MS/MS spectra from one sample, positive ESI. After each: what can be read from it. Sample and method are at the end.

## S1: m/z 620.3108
>40%	359.1062 [C18H19N2O4S+], 261.1599 [C15H21N2O2+], 247.1443 [C14H19N2O2+], 233.1650 [C14H21N2O+]
10-40%	444.1955 [C23H30N3O4S+], 368.1972, 340.2027, 331.1113, 255.1128, 120.0808
Result: Ion C30H46N5O7S+, likely [M+H]+ of C30H45N5O7S; structure open. Estimated probability 0.86. It comes off at 4.2 min.

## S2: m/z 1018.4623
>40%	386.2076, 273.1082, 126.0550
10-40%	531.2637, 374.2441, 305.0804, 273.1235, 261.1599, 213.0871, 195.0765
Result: Low-mass fragments fit 126.0550 C6H8NO2+. It comes off at 4.2 min.

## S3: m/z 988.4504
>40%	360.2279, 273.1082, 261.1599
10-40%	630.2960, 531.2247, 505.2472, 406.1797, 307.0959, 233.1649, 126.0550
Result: Low-mass fragments fit 126.0550 C6H8NO2+. It comes off at 4.2 min.

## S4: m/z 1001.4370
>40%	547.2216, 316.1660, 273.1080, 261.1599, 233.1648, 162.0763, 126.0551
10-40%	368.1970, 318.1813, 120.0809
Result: Low-mass fragments fit 126.0551 C6H8NO2+. It comes off at 4.2 min.

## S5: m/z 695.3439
>40%	546.2452, 462.2031, 433.1607 [C21H25N2O8+], 401.1165 [C20H21N2O5S+], 373.1219, 271.1441, 271.1080, 261.1602 [C15H21N2O2+], 233.1651 [C14H21N2O+]
10-40%	399.1765
Result: Tentative composition C32H51N6O9S+. Another ion of the same compound would help confirm this. Estimated probability 0.70. It comes off at 4.2 min.

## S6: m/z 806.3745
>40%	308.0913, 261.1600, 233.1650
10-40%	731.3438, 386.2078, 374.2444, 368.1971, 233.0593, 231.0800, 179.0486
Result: Mass differences fit C2H5NO2 to 731.3438. It comes off at 4.3 min.

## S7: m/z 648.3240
>40%	384.1923 [C21H26N3O4+], 318.1812 [C17H24N3O3+], 261.1599 [C15H21N2O2+], 243.1132 [C14H15N2O2+], 233.1651 [C14H21N2O+], 199.1806 [C11H23N2O+], 120.0808
10-40%	535.2400 [C25H35N4O9+], 356.1973 [C20H26N3O3+], 316.1656 [C17H22N3O3+]
Result: Tentative composition C31H46N5O10+. Estimated probability 0.53. It comes off at 4.3 min.

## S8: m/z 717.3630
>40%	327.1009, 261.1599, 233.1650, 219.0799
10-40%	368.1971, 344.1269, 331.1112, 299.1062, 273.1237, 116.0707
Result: Low-mass fragments fit 116.0707 C5H10NO2+. It comes off at 4.3 min.

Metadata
Source: Streptomyces sp.
MS platform: Q Exactive
Preparation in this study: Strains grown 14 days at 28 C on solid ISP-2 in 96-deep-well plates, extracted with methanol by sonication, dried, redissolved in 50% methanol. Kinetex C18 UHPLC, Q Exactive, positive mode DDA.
Sample metadata: extract: methanol; method: C18 reversed phase, positive mode DDA, Q Exactive; material: culture extract; medium: ISP-2 agar; time: 14 days
Data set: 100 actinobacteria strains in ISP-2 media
